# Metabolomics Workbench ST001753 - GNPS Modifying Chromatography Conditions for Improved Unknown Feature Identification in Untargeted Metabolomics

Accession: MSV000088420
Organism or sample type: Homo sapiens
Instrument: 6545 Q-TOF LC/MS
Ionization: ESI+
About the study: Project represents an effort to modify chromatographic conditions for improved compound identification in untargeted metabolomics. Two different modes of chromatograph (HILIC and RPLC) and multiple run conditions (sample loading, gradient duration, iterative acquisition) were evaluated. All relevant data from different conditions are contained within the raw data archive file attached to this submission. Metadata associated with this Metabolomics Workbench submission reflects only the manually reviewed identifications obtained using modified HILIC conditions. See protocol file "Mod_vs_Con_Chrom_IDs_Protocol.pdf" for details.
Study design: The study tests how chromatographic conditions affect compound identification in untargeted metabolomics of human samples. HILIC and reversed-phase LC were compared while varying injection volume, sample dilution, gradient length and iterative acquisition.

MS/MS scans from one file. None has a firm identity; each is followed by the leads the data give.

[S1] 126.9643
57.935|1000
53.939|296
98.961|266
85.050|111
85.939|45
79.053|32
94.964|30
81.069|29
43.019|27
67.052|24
Likely inorganic or metal-containing ion. Confidence 0.80.

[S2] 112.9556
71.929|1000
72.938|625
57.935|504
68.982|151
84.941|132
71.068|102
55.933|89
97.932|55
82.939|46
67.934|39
Likely inorganic or metal-containing ion. Confidence 0.80.

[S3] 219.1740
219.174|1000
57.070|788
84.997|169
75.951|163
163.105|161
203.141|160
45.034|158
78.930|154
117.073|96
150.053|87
The ion is C15H23O+.

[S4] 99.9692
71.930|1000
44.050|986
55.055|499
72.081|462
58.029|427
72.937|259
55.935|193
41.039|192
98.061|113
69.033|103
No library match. No formula scored well.

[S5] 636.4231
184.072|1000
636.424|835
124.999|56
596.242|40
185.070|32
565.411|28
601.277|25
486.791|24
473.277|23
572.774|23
Tentative composition C32H63NO9P+. Likely class: Glycerophospholipids. Confidence 0.79.

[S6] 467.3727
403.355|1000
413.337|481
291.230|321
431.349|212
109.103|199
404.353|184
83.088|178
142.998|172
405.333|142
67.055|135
Tentative composition C28H51O5+. Confidence 0.66.

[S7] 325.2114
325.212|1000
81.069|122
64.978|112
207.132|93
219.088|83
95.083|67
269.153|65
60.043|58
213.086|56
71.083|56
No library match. No formula scored well. Low-mass fragments fit 81.069 C6H9+.

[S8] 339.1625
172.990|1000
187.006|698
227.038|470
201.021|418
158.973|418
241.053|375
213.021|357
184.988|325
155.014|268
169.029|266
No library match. No formula scored well.

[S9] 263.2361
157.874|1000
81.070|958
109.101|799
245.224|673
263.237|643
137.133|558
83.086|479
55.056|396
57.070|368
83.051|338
Likely formula C18H30O ([M+H]+, ion C18H31O+).

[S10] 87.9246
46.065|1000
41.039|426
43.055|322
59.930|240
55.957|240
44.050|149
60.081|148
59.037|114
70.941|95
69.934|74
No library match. No formula scored well. Neutral losses: CO to 59.930.

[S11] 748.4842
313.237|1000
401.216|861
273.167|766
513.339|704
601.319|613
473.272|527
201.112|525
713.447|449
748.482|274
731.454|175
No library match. No formula scored well. Neutral losses: NH3 to 731.454, H2O + NH3 to 713.447.

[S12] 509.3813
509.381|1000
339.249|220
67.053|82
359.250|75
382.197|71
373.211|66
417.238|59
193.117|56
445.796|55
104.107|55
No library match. No formula scored well. Low-mass fragments fit 104.107 C5H14NO+, 67.053 C5H7+. Commonly read as 104.107 (choline), though other structures fit.

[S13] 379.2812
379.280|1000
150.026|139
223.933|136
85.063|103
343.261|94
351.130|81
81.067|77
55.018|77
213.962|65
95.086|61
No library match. No formula scored well. Neutral losses: 2 H2O to 343.261. Low-mass fragments fit 95.086 C7H11+, 55.018 C3H3O+.

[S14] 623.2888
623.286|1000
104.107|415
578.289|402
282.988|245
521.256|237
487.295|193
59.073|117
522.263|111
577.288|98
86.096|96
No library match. No formula scored well. Low-mass fragments fit 104.107 C5H14NO+, 86.096 C5H12N+. Commonly read as 104.107 (choline), though other structures fit.

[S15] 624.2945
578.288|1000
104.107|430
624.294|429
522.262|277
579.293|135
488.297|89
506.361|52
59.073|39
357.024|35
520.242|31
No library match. No formula scored well. Neutral losses: CH2O2 to 578.288. Low-mass fragments fit 104.107 C5H14NO+. Commonly read as 104.107 (choline), though other structures fit.
